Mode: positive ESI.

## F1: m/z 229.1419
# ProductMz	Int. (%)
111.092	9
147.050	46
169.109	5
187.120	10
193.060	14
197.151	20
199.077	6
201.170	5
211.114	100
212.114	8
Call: Tentative composition C12H21O4+. A better scan would help confirm this. Some main peaks are unassigned, so the spectrum may be mixed. It comes off at 10.9 min.

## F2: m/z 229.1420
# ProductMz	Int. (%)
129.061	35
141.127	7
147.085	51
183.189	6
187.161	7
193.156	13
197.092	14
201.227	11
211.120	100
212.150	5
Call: Tentative composition C12H21O4+. A better scan would help confirm this. Some main peaks are unassigned, so the spectrum may be mixed. It comes off at 10.9 min.

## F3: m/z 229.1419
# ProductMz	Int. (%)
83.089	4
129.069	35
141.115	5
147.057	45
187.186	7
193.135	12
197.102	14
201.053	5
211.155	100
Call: Tentative composition C12H21O4+. A better scan would help confirm this. Some main peaks are unassigned, so the spectrum may be mixed. It comes off at 10.9 min.

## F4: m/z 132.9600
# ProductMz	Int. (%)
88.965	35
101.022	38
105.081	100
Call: Likely inorganic or metal-containing ion. A better scan would help confirm this. Confidence 0.78. It comes off at 10.9 min.

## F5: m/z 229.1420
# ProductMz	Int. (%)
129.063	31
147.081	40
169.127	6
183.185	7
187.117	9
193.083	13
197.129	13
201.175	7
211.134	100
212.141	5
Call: Tentative composition C12H21O4+. A better scan would help confirm this. Confidence 0.60. It comes off at 11.0 min.
Peaks:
  147.081 C10H11O+
  211.134 C12H19O3+

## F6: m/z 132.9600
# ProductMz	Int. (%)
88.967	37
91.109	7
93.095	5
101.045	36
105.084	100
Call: Likely inorganic or metal-containing ion. A better scan would help confirm this. Confidence 0.78. It comes off at 11.0 min.

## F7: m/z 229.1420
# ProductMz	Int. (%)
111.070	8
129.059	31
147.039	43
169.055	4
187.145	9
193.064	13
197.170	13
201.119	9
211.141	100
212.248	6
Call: Tentative composition C12H21O4+. A better scan would help confirm this. Some main peaks are unassigned, so the spectrum may be mixed. It comes off at 11.0 min.

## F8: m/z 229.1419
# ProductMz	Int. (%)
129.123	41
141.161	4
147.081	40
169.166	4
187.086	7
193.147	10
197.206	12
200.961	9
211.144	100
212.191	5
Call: Tentative composition C12H21O4+. A better scan would help confirm this. Some main peaks are unassigned, so the spectrum may be mixed. It comes off at 11.0 min.

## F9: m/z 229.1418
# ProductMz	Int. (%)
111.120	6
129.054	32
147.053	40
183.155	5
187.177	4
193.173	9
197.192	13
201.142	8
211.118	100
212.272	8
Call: Ion formula C12H21O4+; adduct and structure open. A better scan would help confirm this. Some main peaks are unassigned, so the spectrum may be mixed. It comes off at 11.0 min.

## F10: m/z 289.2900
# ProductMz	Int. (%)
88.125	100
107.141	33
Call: Tentative composition C17H38NO2+. What was isolated is the M+1 isotope of that ion. It comes off at 11.1 min.

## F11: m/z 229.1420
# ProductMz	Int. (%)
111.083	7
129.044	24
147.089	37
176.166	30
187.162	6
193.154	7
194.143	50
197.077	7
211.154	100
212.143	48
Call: Tentative composition C12H21O4+. A better scan would help confirm this. Some main peaks are unassigned, so the spectrum may be mixed. It comes off at 11.1 min.

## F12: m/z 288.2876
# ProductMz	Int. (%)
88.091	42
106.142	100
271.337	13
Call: Tentative composition C17H38NO2+. A better scan would help confirm this. Some main peaks are unassigned, so the spectrum may be mixed. It comes off at 11.1 min.

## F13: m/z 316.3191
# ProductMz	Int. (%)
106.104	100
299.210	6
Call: Tentative composition C19H42NO2+. A better scan would help confirm this. Some main peaks are unassigned, so the spectrum may be mixed. It comes off at 11.2 min.

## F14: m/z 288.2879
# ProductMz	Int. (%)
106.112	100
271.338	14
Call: Tentative composition C17H38NO2+. A better scan would help confirm this. Some main peaks are unassigned, so the spectrum may be mixed. It comes off at 11.2 min.

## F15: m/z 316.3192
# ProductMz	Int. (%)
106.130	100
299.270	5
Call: Tentative composition C19H42NO2+. A better scan would help confirm this. Some main peaks are unassigned, so the spectrum may be mixed. It comes off at 11.2 min.

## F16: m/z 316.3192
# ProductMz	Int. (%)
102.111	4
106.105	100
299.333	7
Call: Tentative composition C19H42NO2+. A better scan would help confirm this. Some main peaks are unassigned, so the spectrum may be mixed. It comes off at 11.3 min.

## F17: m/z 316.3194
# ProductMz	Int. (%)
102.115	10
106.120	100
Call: Tentative composition C19H42NO2+. A better scan would help confirm this. Some main peaks are unassigned, so the spectrum may be mixed. It comes off at 11.3 min.

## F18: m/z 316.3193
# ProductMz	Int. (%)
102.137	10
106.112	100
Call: Tentative composition C19H42NO2+. A better scan would help confirm this. Some main peaks are unassigned, so the spectrum may be mixed. It comes off at 11.3 min.

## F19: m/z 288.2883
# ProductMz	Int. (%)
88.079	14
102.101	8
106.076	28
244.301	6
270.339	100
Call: Tentative composition C17H38NO2+. A better scan would help confirm this. Some main peaks are unassigned, so the spectrum may be mixed. It comes off at 11.3 min.

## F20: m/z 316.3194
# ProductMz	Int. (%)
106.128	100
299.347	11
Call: Tentative composition C19H42NO2+. A better scan would help confirm this. Some main peaks are unassigned, so the spectrum may be mixed. It comes off at 11.3 min.

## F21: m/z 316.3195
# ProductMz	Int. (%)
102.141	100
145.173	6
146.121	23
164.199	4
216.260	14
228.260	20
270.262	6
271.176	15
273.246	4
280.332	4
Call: Tentative composition C19H42NO2+. A better scan would help confirm this. Some main peaks are unassigned, so the spectrum may be mixed. It comes off at 11.3 min.

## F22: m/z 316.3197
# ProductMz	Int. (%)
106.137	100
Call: Tentative composition C19H42NO2+. A better scan would help confirm this. Some main peaks are unassigned, so the spectrum may be mixed. It comes off at 11.3 min.

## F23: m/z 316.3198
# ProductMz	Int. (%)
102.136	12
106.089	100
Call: Tentative composition C19H42NO2+. A better scan would help confirm this. Some main peaks are unassigned, so the spectrum may be mixed. It comes off at 11.3 min.

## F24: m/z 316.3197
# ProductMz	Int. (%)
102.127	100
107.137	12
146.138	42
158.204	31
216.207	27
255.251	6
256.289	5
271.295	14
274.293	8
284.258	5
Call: Tentative composition C19H42NO2+. A better scan would help confirm this. Confidence 0.65. It comes off at 11.4 min.

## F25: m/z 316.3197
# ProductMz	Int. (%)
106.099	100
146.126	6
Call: Tentative composition C19H42NO2+. A better scan would help confirm this. Some main peaks are unassigned, so the spectrum may be mixed. It comes off at 11.4 min.

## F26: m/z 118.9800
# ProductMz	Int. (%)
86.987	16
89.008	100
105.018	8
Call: Likely inorganic or metal-containing ion. A better scan would help confirm this. Confidence 0.78. It comes off at 11.4 min.

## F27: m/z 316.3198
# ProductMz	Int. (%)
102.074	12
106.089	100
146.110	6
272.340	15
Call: Tentative composition C19H42NO2+. A better scan would help confirm this. Some main peaks are unassigned, so the spectrum may be mixed. It comes off at 11.4 min.

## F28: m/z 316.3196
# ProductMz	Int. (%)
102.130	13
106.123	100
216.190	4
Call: Tentative composition C19H42NO2+. A better scan would help confirm this. Some main peaks are unassigned, so the spectrum may be mixed. It comes off at 11.4 min.

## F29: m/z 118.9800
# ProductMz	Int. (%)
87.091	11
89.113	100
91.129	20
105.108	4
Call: Likely inorganic or metal-containing ion. A better scan would help confirm this. Confidence 0.78. It comes off at 11.4 min.

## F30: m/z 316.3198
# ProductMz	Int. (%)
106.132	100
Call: Tentative composition C19H42NO2+. A better scan would help confirm this. Some main peaks are unassigned, so the spectrum may be mixed. It comes off at 11.4 min.

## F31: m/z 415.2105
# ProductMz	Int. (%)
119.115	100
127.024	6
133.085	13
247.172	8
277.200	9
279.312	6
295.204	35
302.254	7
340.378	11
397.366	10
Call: Tentative composition C24H31O6+. A better scan would help confirm this. Some main peaks are unassigned, so the spectrum may be mixed. It comes off at 11.4 min.

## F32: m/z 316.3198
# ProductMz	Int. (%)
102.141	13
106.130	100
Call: Tentative composition C19H42NO2+. A better scan would help confirm this. Some main peaks are unassigned, so the spectrum may be mixed. It comes off at 11.4 min.

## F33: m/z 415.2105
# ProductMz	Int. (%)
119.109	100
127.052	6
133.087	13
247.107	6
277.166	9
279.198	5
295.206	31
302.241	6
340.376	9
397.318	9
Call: Tentative composition C24H31O6+. A better scan would help confirm this. Some main peaks are unassigned, so the spectrum may be mixed. It comes off at 11.4 min.

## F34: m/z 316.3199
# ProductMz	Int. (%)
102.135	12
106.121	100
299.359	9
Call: Tentative composition C19H42NO2+. A better scan would help confirm this. Some main peaks are unassigned, so the spectrum may be mixed. It comes off at 11.4 min.

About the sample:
Source: Homo sapiens
Acquired on: LTQ Orbitrap Velos (Thermo Scientific)
Study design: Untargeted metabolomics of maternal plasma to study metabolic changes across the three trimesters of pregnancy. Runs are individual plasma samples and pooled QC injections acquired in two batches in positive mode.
Material: maternal plasma
Data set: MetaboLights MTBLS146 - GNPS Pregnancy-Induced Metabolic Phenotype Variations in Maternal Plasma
